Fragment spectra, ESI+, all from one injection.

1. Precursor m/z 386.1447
57.0706 (11, C4H9+), 74.0971 (100), 187.1121 (4, C13H15O+), 190.1591 (7, C13H20N+), 215.1064 (4, C14H15O2+), 219.7568 (9), 305.1022 (6, C16H17O6+ loss of CH7NO3), 323.1118 (4), 351.1078 (6, C17H19O8+ loss of H2O + NH3), 369.1153 (4)
Annotation?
Tentative composition C17H24NO9+. A better scan would help confirm this. Estimated probability 0.87. Retention time: 3.1 min.

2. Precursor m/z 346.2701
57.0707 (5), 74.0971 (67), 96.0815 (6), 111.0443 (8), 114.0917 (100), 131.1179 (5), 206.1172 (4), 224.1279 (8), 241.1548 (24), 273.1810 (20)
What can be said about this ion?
Fragments with one fitting formula: 114.0917 C6H12NO+, 111.0443 C6H7O2+, 96.0815 C6H10N+, 74.0971 C4H12N+. Tentative formulas, best first: C17H36N3O4+ (66% of fragment height). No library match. Retention time: 3.2 min.

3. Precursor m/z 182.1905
55.0549 (6, C4H7+), 72.9377 (2), 83.0862 (19, C6H11+ loss of C6H13N), 100.1125 (22, C6H14N+ loss of C6H10), 113.9641 (9), 131.9744 (5), 140.0708 (2), 155.9752 (4), 159.9692 (2), 182.1905 (100, C12H24N+ precursor)
What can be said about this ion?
Composition C12H24N+; not identified further. A better scan would help confirm this. Estimated probability 0.98. Retention time: 3.2 min.

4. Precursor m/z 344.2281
59.0500 (2), 73.0290 (3), 74.0971 (12), 87.0446 (100, C4H7O2+), 89.0603 (5, C4H9O2+), 131.0706 (5, C6H11O3+), 157.0865 (2), 175.0966 (13, C8H15O4+), 344.2233 (5)
Best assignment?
Tentatively heptaethylene glycol, OCCOCCOCCOCCOCCOCCOCCO (C14H30O8, [M+NH4]+). Estimated probability 0.64. Retention time: 3.2 min.
Candidates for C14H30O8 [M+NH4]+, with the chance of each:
heptaethylene glycol, OCCOCCOCCOCCOCCOCCOCCO, p=0.64
not listed, p=0.36

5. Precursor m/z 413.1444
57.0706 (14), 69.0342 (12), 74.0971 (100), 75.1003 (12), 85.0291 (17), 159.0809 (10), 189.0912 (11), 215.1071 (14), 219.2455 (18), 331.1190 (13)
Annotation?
Composition C19H25O10+; not identified further. A better scan would help confirm this. Some main peaks are unassigned, so the spectrum may be mixed. Retention time: 3.2 min.

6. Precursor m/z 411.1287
74.0971 (100), 159.0802 (16, C11H11O+), 199.1117 (20, C14H15O+), 201.0912 (22, C13H13O2+), 255.1017 (18, C16H15O3+), 301.1071 (19, C17H17O5+), 305.1030 (17, C16H17O6+), 329.1005 (19), 347.1123 (21), 411.1272 (21, C19H23O10+ precursor)
Identity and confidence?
C19H23O10+; most likely C19H22O10 as [M+H]+. No structure assigned. A better scan would help confirm this. Estimated probability 0.80. Retention time: 3.2 min.

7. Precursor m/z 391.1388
74.0970 (100), 211.1120 (37, C15H15O+), 218.8416 (40), 225.0921 (38, C15H13O2+), 239.1072 (37, C16H15O2+), 299.1274 (46), 327.1240 (45, C19H19O5+ loss of CH2O2 + H2O), 333.1529 (95), 345.1364 (44), 373.1344 (53)
What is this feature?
Composition C20H23O8+; not identified further. Estimated probability 0.96. Retention time: 3.3 min.
Candidates, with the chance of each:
Eurycomanone, C=C1C(O)C2(O)OCC34C(CC5C(C)=CC(=O)C(O)C5(C)C23)OC(=O)C(O)C14O as [M+H-H2O]+, p=0.18
CC(=O)OC1CC(c2cc3c(c(C(C)(C)C)c2)C(=O)OC3=O)C(OC(C)=O)O1 as [M+H]+, p=0.04
not listed, p=0.78

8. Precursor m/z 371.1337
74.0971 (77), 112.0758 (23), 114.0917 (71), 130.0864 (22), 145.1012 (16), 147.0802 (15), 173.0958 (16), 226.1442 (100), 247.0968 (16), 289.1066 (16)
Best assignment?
Composition C17H23O9+; not identified further. A better scan would help confirm this. Retention time: 3.3 min.

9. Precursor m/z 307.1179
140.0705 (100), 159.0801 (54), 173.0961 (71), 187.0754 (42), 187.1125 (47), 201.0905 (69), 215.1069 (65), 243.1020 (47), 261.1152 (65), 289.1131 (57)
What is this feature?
Mass differences fit CH2O2 + H2O to 243.1020. No confident formula. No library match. Retention time: 3.3 min.

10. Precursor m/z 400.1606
57.0706 (11, C4H9+), 74.0971 (100, C4H12N+), 273.1120 (7, C16H17O4+), 301.1082 (10, C17H17O5+ loss of CH9NO4), 319.1172 (11), 337.1267 (8), 347.0712 (5), 347.1131 (7, C18H19O7+ loss of 2 H2O + NH3), 365.1228 (10), 383.1316 (5)
What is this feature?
Tentative composition C18H26NO9+. Estimated probability 0.73. Retention time: 3.3 min.

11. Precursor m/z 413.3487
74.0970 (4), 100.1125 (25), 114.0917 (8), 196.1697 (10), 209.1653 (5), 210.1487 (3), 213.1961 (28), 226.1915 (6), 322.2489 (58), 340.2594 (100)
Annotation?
Tentative composition C22H45N4O3+. Retention time: 3.3 min.

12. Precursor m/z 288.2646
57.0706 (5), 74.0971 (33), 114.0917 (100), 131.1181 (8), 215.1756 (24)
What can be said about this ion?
Tentative formulas, best first: C15H34N3O2+ (88% of fragment height). If right, neutral C15H33N3O2, [M+H]+. Under C15H34N3O2+: peaks explained: 215.1756 C11H23N2O2+, 131.1181 C6H15N2O+, 114.0917 C6H12NO+, 74.0971 C4H12N+, 57.0706 C4H9+. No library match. Retention time: 3.3 min.

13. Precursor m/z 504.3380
57.0705 (12, C4H9+), 74.0971 (100), 89.0602 (29, C4H9O2+), 133.0859 (21, C6H13O3+), 218.8809 (32)
Identity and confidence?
Composition C22H50NO11+; not identified further. Likely class: Organooxygen compounds. A better scan would help confirm this. Estimated probability 0.97. Retention time: 3.4 min.

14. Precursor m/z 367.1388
74.0970 (100), 201.0915 (60, C13H13O2+), 215.1066 (69, C14H15O2+), 243.1019 (55, C15H15O3+), 257.1173 (51, C16H17O3+), 275.1293 (58, C16H19O4+ loss of C2H4O4), 285.1129 (53, C17H17O4+ loss of CH6O4), 303.1239 (83, C17H19O5+ loss of CH2O2 + H2O), 349.1351 (64), 367.1401 (55, C18H23O8+ precursor)
Annotation?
C18H23O8+; most likely C18H22O8 as [M+H]+. No structure assigned. Estimated probability 0.93. Retention time: 3.4 min.

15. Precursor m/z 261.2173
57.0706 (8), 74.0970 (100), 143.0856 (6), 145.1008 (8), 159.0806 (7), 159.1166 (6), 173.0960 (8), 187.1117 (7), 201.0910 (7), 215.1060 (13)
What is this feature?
Fragments with one fitting formula: 74.0970 C4H12N+. Tentative formulas, best first: C13H29N2O3+ (29% of fragment height). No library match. Retention time: 3.4 min.

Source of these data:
Source given for the study: environmental samples
MS platform: Q Exactive
Run details: material: seawater dissolved organic matter (PPL extract); setting: shipboard incubation experiment; method: LC-MS/MS positive mode, Q Exactive
Title: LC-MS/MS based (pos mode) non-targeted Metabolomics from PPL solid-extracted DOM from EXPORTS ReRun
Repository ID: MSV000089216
